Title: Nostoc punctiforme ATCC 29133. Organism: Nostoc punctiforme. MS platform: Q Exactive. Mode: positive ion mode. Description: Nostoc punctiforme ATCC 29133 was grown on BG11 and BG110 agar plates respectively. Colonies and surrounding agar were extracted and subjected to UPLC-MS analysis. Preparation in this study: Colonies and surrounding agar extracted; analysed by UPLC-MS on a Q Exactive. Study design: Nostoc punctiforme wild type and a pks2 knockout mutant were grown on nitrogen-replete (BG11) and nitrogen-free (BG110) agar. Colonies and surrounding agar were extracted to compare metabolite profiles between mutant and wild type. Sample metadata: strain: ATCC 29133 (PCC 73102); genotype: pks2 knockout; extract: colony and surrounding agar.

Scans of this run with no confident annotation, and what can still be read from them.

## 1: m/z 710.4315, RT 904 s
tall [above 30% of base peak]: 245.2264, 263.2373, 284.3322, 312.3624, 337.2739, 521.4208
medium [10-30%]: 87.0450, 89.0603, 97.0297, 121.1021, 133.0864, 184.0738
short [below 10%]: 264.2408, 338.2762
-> Low-mass fragments fit 121.1021 C9H13+, 97.0297 C5H5O2+, 89.0603 C4H9O2+, 87.0450 C4H7O2+. Candidate ion formulas, none certain: C34H64NO14+ 0.32. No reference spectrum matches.

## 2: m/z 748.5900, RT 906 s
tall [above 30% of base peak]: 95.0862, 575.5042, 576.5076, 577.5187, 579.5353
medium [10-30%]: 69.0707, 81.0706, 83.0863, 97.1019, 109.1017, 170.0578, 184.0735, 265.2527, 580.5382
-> Low-mass fragments fit 109.1017 C8H13+, 97.1019 C7H13+, 95.0862 C7H11+, 83.0863 C6H11+, 81.0706 C6H9+, 69.0707 C5H9+. Formula: undetermined. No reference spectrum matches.

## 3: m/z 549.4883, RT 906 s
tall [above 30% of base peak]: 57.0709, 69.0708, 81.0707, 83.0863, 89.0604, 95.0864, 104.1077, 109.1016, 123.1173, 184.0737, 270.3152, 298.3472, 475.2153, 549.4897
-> Low-mass fragments fit 123.1173 C9H15+, 109.1016 C8H13+, 104.1077 C5H14NO+, 95.0864 C7H11+, 89.0604 C4H9O2+, 83.0863 C6H11+, 81.0707 C6H9+, 69.0708 C5H9+, 57.0709 C4H9+. Formula: undetermined. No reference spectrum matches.

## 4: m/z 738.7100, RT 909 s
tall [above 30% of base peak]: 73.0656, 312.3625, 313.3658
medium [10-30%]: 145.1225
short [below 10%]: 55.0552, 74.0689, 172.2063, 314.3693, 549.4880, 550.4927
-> Low-mass fragments fit 172.2063 C11H26N+, 73.0656 C4H9O+, 55.0552 C4H7+. Formula: undetermined. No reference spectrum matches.

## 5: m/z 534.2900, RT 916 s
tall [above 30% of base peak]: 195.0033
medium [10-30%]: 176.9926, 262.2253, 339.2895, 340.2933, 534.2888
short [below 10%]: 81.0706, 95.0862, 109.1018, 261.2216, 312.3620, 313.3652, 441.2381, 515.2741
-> Low-mass fragments fit 95.0862 C7H11+, 81.0706 C6H9+. Formula: undetermined. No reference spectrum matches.

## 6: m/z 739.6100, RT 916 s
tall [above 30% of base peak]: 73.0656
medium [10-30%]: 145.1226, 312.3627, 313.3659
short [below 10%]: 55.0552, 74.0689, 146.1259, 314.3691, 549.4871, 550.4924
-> Low-mass fragments fit 73.0656 C4H9O+, 55.0552 C4H7+. Candidate ion formulas, none certain: C43H84N2O5P+ 0.14. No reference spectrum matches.

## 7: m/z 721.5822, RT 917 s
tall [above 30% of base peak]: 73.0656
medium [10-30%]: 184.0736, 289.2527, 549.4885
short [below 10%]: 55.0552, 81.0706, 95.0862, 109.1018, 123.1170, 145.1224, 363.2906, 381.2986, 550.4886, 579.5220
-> Low-mass fragments fit 109.1018 C8H13+, 95.0862 C7H11+, 73.0656 C4H9O+, 55.0552 C4H7+. Candidate ion formulas, none certain: C39H82N2O7P+ 0.09. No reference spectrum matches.

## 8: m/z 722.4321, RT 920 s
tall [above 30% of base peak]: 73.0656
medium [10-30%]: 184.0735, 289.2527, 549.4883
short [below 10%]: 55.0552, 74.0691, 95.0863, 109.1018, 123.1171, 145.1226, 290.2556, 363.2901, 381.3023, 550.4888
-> Low-mass fragments fit 109.1018 C8H13+, 95.0863 C7H11+, 73.0656 C4H9O+, 55.0552 C4H7+. Formula: undetermined. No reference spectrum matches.

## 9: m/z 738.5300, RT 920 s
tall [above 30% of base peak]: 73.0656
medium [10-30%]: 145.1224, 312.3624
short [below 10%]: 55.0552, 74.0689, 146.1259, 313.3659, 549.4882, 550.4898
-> Ion formula probably C38H77NO10P+.
Assigned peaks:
  55.0552 = C4H7+
  73.0656 = C4H9O+
  145.1224 = C8H17O2+
  312.3624 = C21H46N+

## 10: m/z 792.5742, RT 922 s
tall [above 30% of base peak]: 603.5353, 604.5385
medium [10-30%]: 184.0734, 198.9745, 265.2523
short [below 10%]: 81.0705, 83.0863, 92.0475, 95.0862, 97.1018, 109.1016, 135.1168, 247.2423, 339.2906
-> Ion formula probably C42H83NO10P+.
Assigned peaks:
  81.0705 = C6H9+
  83.0863 = C6H11+
  95.0862 = C7H11+
  97.1018 = C7H13+
  109.1016 = C8H13+
  135.1168 = C10H15+
  184.0734 = C5H15NO4P+
  265.2523 = C18H33O+
  339.2906 = C21H39O3+
  603.5353 = C39H71O4+

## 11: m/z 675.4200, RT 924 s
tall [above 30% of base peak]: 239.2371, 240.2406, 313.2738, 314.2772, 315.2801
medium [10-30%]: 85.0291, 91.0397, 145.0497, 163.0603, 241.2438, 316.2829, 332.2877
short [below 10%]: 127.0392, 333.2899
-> Low-mass fragments fit 91.0397 C3H7O3+, 85.0291 C4H5O2+. Formula: undetermined. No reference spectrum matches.

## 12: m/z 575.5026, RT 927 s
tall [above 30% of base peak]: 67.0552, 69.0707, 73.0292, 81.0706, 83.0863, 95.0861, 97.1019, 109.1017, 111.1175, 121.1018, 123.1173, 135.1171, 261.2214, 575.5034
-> Ion formula probably C37H67O4+.
Assigned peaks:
  67.0552 = C5H7+
  69.0707 = C5H9+
  73.0292 = C3H5O2+
  81.0706 = C6H9+
  83.0863 = C6H11+
  95.0861 = C7H11+
  97.1019 = C7H13+
  109.1017 = C8H13+
  111.1175 = C8H15+
  121.1018 = C9H13+
  123.1173 = C9H15+
  135.1171 = C10H15+
  261.2214 = C18H29O+
  575.5034 = C37H67O4+ (precursor)

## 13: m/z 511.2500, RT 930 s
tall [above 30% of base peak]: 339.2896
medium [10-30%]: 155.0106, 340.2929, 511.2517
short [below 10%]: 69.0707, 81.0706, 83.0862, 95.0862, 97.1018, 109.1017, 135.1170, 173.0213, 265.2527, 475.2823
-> Candidate ion formulas, none certain: C23H44O8PS+ 0.16. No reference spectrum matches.

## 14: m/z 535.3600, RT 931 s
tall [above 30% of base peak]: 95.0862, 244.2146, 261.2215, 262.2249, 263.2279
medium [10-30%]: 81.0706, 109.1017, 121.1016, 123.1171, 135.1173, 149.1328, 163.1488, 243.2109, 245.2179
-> Low-mass fragments fit 163.1488 C12H19+, 149.1328 C11H17+, 135.1173 C10H15+, 123.1171 C9H15+, 121.1016 C9H13+, 109.1017 C8H13+, 95.0862 C7H11+, 81.0706 C6H9+. Formula: undetermined. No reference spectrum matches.

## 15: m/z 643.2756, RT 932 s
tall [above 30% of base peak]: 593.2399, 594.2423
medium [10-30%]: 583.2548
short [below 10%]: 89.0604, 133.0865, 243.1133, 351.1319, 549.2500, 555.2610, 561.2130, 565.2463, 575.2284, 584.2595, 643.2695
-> Losses from the precursor: C2H4O2 to 583.2548. Low-mass fragments fit 89.0604 C4H9O2+. Formula: undetermined. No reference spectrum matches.

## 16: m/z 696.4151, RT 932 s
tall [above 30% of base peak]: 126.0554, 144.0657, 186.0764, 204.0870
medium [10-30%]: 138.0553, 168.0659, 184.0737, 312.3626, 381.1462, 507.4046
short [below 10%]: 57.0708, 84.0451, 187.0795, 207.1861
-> Low-mass fragments fit 144.0657 C6H10NO3+, 84.0451 C4H6NO+, 57.0708 C4H9+. Candidate ion formulas, none certain: C33H62NO14+ 0.31. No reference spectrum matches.

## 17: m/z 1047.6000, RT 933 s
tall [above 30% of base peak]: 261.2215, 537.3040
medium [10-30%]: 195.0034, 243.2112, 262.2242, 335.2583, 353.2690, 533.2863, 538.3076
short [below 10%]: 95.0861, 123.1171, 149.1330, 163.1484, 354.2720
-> Low-mass fragments fit 163.1484 C12H19+, 149.1330 C11H17+, 123.1171 C9H15+, 95.0861 C7H11+. Formula: undetermined. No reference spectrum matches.

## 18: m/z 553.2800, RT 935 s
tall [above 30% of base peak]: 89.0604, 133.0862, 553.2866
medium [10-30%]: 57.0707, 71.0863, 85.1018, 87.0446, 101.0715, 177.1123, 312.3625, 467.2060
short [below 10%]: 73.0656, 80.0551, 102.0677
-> Low-mass fragments fit 101.0715 C4H9N2O+, 89.0604 C4H9O2+, 87.0446 C4H7O2+, 85.1018 C6H13+, 73.0656 C4H9O+, 71.0863 C5H11+, 57.0707 C4H9+. Candidate ion formulas, none certain: C32H41O8+ 0.31. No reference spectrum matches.

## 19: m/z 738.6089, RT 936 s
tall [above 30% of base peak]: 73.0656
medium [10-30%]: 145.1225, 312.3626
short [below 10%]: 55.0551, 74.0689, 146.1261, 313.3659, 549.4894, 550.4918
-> Low-mass fragments fit 73.0656 C4H9O+, 55.0551 C4H7+. Formula: undetermined. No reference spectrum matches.

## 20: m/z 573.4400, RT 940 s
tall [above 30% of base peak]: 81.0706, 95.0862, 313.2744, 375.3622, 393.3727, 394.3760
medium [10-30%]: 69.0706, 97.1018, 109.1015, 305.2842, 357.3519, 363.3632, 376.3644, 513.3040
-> Low-mass fragments fit 109.1015 C8H13+, 97.1018 C7H13+, 95.0862 C7H11+, 81.0706 C6H9+, 69.0706 C5H9+. Formula: undetermined. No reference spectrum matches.

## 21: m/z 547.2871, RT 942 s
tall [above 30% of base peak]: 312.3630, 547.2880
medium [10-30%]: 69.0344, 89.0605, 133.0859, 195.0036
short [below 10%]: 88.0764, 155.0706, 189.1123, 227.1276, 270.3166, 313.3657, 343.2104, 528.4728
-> Low-mass fragments fit 89.0605 C4H9O2+, 88.0764 C4H10NO+, 69.0344 C4H5O+. Formula: undetermined. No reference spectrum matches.

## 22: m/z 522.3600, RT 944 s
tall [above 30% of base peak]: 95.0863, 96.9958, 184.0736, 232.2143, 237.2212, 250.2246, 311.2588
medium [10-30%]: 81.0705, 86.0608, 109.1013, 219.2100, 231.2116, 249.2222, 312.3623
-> Low-mass fragments fit 109.1013 C8H13+, 95.0863 C7H11+, 86.0608 C4H8NO+, 81.0705 C6H9+. Formula: undetermined. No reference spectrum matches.

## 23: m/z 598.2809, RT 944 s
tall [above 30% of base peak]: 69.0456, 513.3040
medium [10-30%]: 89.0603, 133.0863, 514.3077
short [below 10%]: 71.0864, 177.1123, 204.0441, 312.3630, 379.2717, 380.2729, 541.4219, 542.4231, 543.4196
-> Low-mass fragments fit 89.0603 C4H9O2+, 69.0456 C3H5N2+. Formula: undetermined. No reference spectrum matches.

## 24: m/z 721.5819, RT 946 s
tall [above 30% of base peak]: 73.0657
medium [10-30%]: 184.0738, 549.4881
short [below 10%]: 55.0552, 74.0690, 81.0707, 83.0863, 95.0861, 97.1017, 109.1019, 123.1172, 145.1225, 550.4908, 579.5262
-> Low-mass fragments fit 73.0657 C4H9O+, 55.0552 C4H7+. Formula: undetermined. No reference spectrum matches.

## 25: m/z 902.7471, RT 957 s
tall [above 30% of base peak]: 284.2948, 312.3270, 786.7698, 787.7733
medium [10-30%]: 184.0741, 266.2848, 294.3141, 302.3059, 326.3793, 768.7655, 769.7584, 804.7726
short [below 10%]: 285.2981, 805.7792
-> Losses from the precursor: H3PO4 to 804.7726. Formula: undetermined. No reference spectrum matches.

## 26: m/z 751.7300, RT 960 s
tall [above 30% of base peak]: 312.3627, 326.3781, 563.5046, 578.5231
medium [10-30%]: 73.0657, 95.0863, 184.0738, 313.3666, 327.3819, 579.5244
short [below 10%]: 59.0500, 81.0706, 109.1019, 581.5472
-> Low-mass fragments fit 109.1019 C8H13+, 95.0863 C7H11+, 81.0706 C6H9+, 73.0657 C4H9O+, 59.0500 C3H7O+. Formula: undetermined. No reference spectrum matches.

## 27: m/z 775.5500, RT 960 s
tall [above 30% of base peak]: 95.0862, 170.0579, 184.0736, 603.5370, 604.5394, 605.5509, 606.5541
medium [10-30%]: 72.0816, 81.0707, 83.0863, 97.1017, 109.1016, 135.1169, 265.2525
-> Low-mass fragments fit 135.1169 C10H15+, 109.1016 C8H13+, 97.1017 C7H13+, 95.0862 C7H11+, 83.0863 C6H11+, 81.0707 C6H9+, 72.0816 C4H10N+. Formula: undetermined. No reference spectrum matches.

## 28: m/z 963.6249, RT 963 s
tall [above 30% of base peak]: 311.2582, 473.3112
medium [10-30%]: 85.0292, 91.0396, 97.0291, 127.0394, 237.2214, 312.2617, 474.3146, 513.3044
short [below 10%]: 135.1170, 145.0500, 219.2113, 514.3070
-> Low-mass fragments fit 135.1170 C10H15+, 91.0396 C3H7O3+, 85.0292 C4H5O2+. Formula: undetermined. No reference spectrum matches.

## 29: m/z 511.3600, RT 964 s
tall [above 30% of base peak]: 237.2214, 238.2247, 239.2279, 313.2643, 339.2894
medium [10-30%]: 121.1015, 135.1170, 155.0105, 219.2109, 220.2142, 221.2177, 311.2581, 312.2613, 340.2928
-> Low-mass fragments fit 135.1170 C10H15+, 121.1015 C9H13+. Formula: undetermined. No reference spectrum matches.
